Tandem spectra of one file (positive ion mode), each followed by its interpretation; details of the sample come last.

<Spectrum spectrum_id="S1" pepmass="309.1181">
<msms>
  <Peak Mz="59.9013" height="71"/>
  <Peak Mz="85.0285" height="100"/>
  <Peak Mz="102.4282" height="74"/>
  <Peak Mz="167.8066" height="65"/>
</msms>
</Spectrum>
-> Ion formula probably C12H21O9+. Some main peaks are unassigned, so the spectrum may be mixed.

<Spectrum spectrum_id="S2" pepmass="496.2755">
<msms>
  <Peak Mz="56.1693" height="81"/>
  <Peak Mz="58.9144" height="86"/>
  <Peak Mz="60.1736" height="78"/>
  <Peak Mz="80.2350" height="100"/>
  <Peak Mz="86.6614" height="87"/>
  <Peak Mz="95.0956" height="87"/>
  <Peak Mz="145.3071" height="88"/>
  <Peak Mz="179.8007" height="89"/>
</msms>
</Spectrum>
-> Ion formula probably C22H42NO11+. Another ion of the same compound would help confirm this. Some main peaks are unassigned, so the spectrum may be mixed.

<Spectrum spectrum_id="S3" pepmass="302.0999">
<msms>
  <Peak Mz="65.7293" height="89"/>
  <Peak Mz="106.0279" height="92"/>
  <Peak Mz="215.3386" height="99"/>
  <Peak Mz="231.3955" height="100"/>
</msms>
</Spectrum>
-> Ion formula C14H17NNaO5+; adduct and structure open. Another ion of the same compound would help confirm this. Some main peaks are unassigned, so the spectrum may be mixed.

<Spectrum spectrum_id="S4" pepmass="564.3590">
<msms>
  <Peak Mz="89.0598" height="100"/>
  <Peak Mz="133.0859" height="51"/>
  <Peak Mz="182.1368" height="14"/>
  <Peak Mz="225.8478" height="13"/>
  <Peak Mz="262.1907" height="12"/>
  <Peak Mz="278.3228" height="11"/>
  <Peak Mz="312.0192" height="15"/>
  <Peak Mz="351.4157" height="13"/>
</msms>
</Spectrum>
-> [M+NH4]+ of C24H50O13; best candidate, uncertain: dodecaethylene glycol, OCCOCCOCCOCCOCCOCCOCCOCCOCCOCCOCCOCCO. Class: Organooxygen compounds.
Fragment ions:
  133.0859 C6H13O3+
  89.0598 C4H9O2+
Structure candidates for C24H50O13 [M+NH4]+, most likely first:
  dodecaethylene glycol, OCCOCCOCCOCCOCCOCCOCCOCCOCCOCCOCCOCCO 0.66
  none of these 0.34

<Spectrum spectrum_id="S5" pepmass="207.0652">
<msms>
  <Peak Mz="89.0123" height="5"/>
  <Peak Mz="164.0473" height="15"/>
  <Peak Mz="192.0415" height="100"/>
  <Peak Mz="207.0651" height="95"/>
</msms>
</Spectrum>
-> [M+H]+ of C11H10O4; a weak lead is Eugenin, COc1cc(O)c2c(=O)cc(C)oc2c1 or something close to it.
Fragment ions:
  207.0651 C11H11O4+ precursor
  192.0415 C10H8O4+•
  164.0473 C9H8O3+•
Structure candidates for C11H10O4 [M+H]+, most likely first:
  Eugenin, COc1cc(O)c2c(=O)cc(C)oc2c1 0.41
  7-hydroxy-4-methoxy-8-methylchromen-2-one, COc1cc(=O)oc2c(C)c(O)ccc12 0.11
  5-hydroxy-6-methoxy-2-methylchromen-4-one, COc1ccc2oc(C)cc(=O)c2c1O 0.07
  7-hydroxy-5-methoxy-3-methylchromen-2-one, COc1cc(O)cc2oc(=O)c(C)cc12 0.06
  none of these 0.35

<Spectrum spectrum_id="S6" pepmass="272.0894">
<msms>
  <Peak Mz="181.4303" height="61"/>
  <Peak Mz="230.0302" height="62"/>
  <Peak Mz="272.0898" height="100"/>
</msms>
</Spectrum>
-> Ion formula probably C13H15NNaO4+. Another ion of the same compound would help confirm this. Some main peaks are unassigned, so the spectrum may be mixed.

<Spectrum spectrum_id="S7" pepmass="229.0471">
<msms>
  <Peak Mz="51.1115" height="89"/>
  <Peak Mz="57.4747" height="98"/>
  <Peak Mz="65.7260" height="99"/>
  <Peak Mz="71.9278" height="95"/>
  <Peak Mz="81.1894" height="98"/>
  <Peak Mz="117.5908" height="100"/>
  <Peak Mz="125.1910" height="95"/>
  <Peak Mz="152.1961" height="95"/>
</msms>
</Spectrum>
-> Ion formula C11H10NaO4+; adduct and structure open. Another ion of the same compound would help confirm this. Some main peaks are unassigned, so the spectrum may be mixed.

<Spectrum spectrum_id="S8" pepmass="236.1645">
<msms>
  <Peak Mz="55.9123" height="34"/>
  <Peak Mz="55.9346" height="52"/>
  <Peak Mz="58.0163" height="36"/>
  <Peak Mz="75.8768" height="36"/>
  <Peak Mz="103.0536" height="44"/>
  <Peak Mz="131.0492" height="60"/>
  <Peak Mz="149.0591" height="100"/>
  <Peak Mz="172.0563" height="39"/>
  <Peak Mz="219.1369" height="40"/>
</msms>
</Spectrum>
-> Ion formula C14H22NO2+; adduct and structure open. Some main peaks are unassigned, so the spectrum may be mixed.
